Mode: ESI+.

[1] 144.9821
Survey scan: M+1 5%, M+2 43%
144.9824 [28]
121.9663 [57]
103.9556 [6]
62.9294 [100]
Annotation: Likely inorganic or metal-containing ion. Retention 4.2 min. Energy setting: 53.

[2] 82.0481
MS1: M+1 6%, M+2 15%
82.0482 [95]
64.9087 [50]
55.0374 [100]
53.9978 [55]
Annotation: Composition C4H5N2+; not identified further. What was isolated is the M+1 isotope of that ion. Retention 4.3 min. Energy setting: 53.

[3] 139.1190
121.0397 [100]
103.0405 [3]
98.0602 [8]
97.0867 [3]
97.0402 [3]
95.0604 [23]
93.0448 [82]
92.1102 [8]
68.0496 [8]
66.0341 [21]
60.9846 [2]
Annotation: Unassigned. The spectrum may be mixed. Retention 4.5 min. Energy setting: 53.

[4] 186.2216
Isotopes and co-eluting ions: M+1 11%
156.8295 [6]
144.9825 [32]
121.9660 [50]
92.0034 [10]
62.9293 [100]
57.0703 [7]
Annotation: Composition C12H28N+; not identified further. Much of the strong signal is not assigned to this ion. Retention 4.6 min. Energy setting: 53.

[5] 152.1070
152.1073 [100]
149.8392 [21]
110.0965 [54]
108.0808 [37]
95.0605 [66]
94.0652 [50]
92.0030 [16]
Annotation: Composition C9H14NO+; not identified further. The spectrum may be mixed. Retention 4.5 min. Energy setting: 53.
Candidates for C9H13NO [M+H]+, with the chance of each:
  CN1C2C=CCC1CC(=O)C2 (in silico): 0.07
  5-methyl-2,3,8,8a-tetrahydro-1H-indolizin-7-one, CC1=CC(=O)CC2CCCN12: 0.06
  1-(5-ethyl-1,4-dihydropyridin-3-yl)ethanone, CCC1=CNC=C(C(C)=O)C1: 0.03
  something else: 0.84
Assigned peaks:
  152.1073 = precursor
  110.0965 = C7H12N+ loss of C2H2O
  108.0808 = C7H10N+ loss of C2H4O
  94.0652 = C6H8N+ loss of C3H6O

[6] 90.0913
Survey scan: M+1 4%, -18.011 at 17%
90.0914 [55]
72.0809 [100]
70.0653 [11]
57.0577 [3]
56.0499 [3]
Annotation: Likely Dimethylethanolamine, CN(C)CCO (C4H11NO, [M+H]+). Retention 4.6 min. Energy setting: 53.
Candidates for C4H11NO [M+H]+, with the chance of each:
  Dimethylethanolamine, CN(C)CCO: 0.77
  something else: 0.23
Assigned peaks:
  90.0914 = precursor
  72.0809 = C4H10N+ loss of H2O

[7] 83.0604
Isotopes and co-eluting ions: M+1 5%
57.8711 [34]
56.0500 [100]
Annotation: Ion C4H7N2+, likely [M+H]+ of C4H6N2; structure open. A better scan would help confirm this. Retention 4.2 min. Energy setting: 53.
Candidates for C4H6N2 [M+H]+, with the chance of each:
  Fomepizole, Cc1cn[nH]c1: 0.34
  4-methylimidazole, Cc1cnc[nH]1: 0.06
  something else: 0.60
Assigned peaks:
  56.0500 = C3H6N+ loss of HCN

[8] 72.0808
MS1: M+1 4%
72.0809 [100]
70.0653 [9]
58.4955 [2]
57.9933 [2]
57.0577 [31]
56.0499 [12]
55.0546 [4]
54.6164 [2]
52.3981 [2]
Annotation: Composition C4H10N+; not identified further. Retention 4.3 min. Energy setting: 53.
Assigned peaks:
  72.0809 = precursor
  56.0499 = C3H6N+ loss of CH4
  55.0546 = C4H7+ loss of NH3

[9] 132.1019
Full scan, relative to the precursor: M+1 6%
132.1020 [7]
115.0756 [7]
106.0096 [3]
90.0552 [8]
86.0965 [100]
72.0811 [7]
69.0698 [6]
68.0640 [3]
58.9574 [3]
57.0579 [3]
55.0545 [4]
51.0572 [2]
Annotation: Tentatively Leucine, CC(C)CC(N)C(=O)O or a related isomer (C6H13NO2, [M+H]+). Class: Carboxylic acids and derivatives. Retention 4.6 min. Energy setting: 53.
Candidates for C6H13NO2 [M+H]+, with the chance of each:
  Leucine, CC(C)CC(N)C(=O)O: 0.28
  Isoleucine, CCC(C)C(N)C(=O)O: 0.09
  something else: 0.63
Assigned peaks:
  132.1020 = precursor
  115.0756 = C6H11O2+ loss of NH3
  90.0552 = C3H8NO2+ loss of C3H6
  86.0965 = C5H12N+ loss of CH2O2
  72.0811 = C4H10N+ loss of C2H4O2
  69.0698 = C5H9+ loss of CH5NO2

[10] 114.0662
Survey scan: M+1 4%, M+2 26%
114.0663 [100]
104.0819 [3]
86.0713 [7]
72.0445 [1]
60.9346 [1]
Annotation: Likely Creatinine, CN1CC(=O)NC1=N (C4H7N3O, [M+H]+). Retention 4.6 min. Energy setting: 53.
Candidates, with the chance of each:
  Creatinine, CN1CC(=O)NC1=N as [M+H]+: 0.71
  Creatine, CN(CC(=O)O)C(=N)N as [M+H-H2O]+: 0.05
  something else: 0.24
Assigned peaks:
  114.0663 = precursor
  86.0713 = C3H8N3+ loss of CO
  72.0445 = C3H6NO+ loss of CH2N2

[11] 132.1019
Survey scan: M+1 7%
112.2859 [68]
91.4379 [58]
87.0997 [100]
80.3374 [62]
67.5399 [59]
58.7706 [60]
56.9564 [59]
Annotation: Tentative composition C6H14NO2+. A better scan would help confirm this. Much of the strong signal is not assigned to this ion. Retention 4.3 min. Energy setting: 53.

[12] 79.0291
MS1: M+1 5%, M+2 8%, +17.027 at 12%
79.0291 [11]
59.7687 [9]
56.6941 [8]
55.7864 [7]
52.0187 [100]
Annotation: Ion C4H3N2+, likely [M+H]+ of C4H2N2; structure open. A better scan would help confirm this. Retention 4.5 min. Energy setting: 53.
Candidates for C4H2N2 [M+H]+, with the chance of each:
  fumaronitrile, N#CC=CC#N: 0.33
  something else: 0.67
Assigned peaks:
  79.0291 = precursor
  52.0187 = C3H2N+ loss of HCN

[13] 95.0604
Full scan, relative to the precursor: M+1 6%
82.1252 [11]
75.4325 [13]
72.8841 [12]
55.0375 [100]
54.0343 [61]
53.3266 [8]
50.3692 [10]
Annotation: Composition C5H7N2+; not identified further. May be an in-source fragment. Much of the strong signal is not assigned to this ion. Retention 4.3 min. Energy setting: 53.

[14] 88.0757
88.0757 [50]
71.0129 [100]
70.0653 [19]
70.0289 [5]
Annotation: Composition C4H10NO+; not identified further. A better scan would help confirm this. Much of the strong signal is not assigned to this ion. The spectrum may be mixed. Retention 4.3 min. Energy setting: 53.

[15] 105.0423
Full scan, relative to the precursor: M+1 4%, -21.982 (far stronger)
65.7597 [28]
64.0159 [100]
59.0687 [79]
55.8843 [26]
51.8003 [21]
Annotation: Tentative composition C4H6N2Na+. Much of the strong signal is not assigned to this ion. Retention 4.4 min. Energy setting: 53.

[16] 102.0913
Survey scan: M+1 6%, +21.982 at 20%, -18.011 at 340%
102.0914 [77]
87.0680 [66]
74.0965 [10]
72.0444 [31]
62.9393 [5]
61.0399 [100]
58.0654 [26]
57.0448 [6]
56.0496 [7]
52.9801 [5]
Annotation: Composition C5H12NO+; not identified further. Retention 4.4 min. Energy setting: 53.
Assigned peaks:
  102.0914 = precursor
  74.0965 = C4H12N+ loss of CO
  72.0444 = C3H6NO+ loss of C2H6
  58.0654 = C3H8N+ loss of C2H4O
  56.0496 = C3H6N+ loss of C2H6O

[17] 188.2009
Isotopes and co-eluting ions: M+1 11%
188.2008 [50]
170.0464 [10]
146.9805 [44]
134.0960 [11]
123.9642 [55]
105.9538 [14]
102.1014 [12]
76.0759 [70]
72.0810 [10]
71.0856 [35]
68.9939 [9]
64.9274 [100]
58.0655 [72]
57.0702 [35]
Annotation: Composition C11H26NO+; not identified further. Retention 4.4 min. Energy setting: 53.

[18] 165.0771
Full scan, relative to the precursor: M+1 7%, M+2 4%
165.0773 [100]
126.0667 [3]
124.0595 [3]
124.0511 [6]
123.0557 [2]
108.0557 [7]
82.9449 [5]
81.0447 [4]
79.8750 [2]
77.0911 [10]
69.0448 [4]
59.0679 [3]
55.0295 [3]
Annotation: Tentative composition C7H9N4O+. Retention 4.4 min. Energy setting: 53.
Assigned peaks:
  165.0773 = precursor
  126.0667 = C5H8N3O+ loss of C2HN
  124.0511 = C5H6N3O+ loss of C2H3N
  123.0557 = C6H7N2O+ loss of CH2N2
  108.0557 = C5H6N3+ loss of C2H3NO
  81.0447 = C4H5N2+ loss of C3H4N2O
  69.0448 = C3H5N2+ loss of C4H4N2O
  55.0295 = C2H3N2+

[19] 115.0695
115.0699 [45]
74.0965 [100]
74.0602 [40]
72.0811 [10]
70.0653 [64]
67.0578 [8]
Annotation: Composition C4H8N3O+; not identified further. What was isolated is the M+1 isotope of that ion. Retention 4.5 min. Energy setting: 53.

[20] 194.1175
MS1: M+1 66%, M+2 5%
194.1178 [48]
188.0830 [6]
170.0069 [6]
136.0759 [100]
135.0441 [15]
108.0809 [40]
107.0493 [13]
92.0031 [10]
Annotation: Losses from the precursor: C3H9N to 135.0441. Retention 4.3 min. Energy setting: 53.

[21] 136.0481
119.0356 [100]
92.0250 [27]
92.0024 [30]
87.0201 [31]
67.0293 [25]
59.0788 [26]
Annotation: Composition C4H7N3NaO+; not identified further. This ion alone may not settle the call. The spectrum may be mixed. Retention 4.5 min. Energy setting: 53.

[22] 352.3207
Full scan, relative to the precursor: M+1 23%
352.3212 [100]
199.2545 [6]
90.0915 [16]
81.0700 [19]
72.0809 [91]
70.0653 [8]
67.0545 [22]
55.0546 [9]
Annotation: Tentatively 2-(dimethylamino)ethyl (9Z,12Z)-octadeca-9,12-dienoate, CCCCCC=CCC=CCCCCCCCC(=O)OCCN(C)C or a related isomer (C22H41NO2, [M+H]+). Class: Fatty Acyls. Retention 4.4 min. Energy setting: 53.
Candidates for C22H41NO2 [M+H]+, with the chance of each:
  2-(dimethylamino)ethyl (9Z,12Z)-octadeca-9,12-dienoate, CCCCCC=CCC=CCCCCCCCC(=O)OCCN(C)C: 0.55
  N-(1-hydroxybutan-2-yl)octadeca-9,12-dienamide, CCCCCC=CCC=CCCCCCCCC(=O)NC(CC)CO: 0.05
  something else: 0.40
Assigned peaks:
  352.3212 = precursor
  90.0915 = C4H12NO+
  81.0700 = C6H9+
  72.0809 = C4H10N+
  70.0653 = C4H8N+
  67.0545 = C5H7+
  55.0546 = C4H7+

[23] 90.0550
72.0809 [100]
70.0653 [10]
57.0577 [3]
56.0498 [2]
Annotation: Composition C3H8NO2+; not identified further. Much of the strong signal is not assigned to this ion. The spectrum may be mixed. Retention 4.6 min. Energy setting: 53.

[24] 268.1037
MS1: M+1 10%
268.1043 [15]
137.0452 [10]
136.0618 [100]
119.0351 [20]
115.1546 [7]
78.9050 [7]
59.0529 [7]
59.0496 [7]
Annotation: Likely Adenosine, Nc1ncnc2c1ncn2C1OC(CO)C(O)C1O (C10H13N5O4, [M+H]+). Class: Purine nucleosides. Retention 4.4 min. Energy setting: 53.
Candidates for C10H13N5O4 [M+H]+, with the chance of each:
  Adenosine, Nc1ncnc2c1ncn2C1OC(CO)C(O)C1O: 0.83
  something else: 0.17
Assigned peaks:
  268.1043 = precursor
  137.0452 = C5H5N4O+
  136.0618 = C5H6N5+ protonated adenine
  119.0351 = C5H3N4+
  59.0496 = C3H7O+

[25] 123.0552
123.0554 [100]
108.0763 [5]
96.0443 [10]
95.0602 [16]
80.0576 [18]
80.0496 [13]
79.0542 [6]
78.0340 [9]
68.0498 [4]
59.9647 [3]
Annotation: Ion C6H7N2O+, likely [M+H]+ of C6H6N2O; structure open. The spectrum may be mixed. Retention 4.3 min. Energy setting: 53.
Candidates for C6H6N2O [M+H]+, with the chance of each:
  Nicotinamide, NC(=O)c1cccnc1: 0.13
  Isonicotinamide, NC(=O)c1ccncc1: 0.13
  4,5-dihydro-1H-pyrrolo[3,4-b]pyrrol-6-one, O=C1NCc2cc[nH]c21: 0.04
  something else: 0.70
Assigned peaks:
  123.0554 = precursor
  96.0443 = C5H6NO+ loss of HCN
  95.0602 = C5H7N2+ loss of CO
  80.0496 = C5H6N+ loss of HNCO
  78.0340 = C5H4N+ loss of CH3NO
  68.0498 = C4H6N+ loss of C2HNO

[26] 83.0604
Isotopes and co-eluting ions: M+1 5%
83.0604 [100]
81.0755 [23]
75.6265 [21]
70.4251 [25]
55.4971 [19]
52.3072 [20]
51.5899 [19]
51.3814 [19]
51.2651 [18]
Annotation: Composition C4H7N2+; not identified further. A better scan would help confirm this. Much of the strong signal is not assigned to this ion. Retention 4.2 min. Energy setting: 53.

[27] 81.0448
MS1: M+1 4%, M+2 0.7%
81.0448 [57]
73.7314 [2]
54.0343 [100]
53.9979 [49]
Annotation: Ion C4H5N2+, likely [M+H]+ of C4H4N2; structure open. Retention 4.5 min. Energy setting: 53.
Candidates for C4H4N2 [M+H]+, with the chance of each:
  Pyrimidine, c1cncnc1: 0.29
  Pyridazine, c1ccnnc1: 0.07
  Pyrazine, c1cnccn1: 0.07
  something else: 0.57
Assigned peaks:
  81.0448 = precursor
  54.0343 = C3H4N+ loss of HCN

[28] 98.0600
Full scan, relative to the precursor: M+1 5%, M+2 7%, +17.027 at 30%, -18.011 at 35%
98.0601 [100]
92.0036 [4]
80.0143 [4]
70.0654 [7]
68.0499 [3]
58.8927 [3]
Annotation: Composition C5H8NO+; not identified further. Retention 4.5 min. Energy setting: 53.

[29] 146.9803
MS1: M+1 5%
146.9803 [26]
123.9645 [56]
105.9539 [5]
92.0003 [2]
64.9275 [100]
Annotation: Likely inorganic or metal-containing ion. Retention 4.3 min. Energy setting: 53.

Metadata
Instrument: Thermo Q Exactive Orbitrap
Study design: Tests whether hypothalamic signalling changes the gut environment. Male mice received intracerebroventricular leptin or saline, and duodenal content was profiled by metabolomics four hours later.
Sample: run type: blank
Study: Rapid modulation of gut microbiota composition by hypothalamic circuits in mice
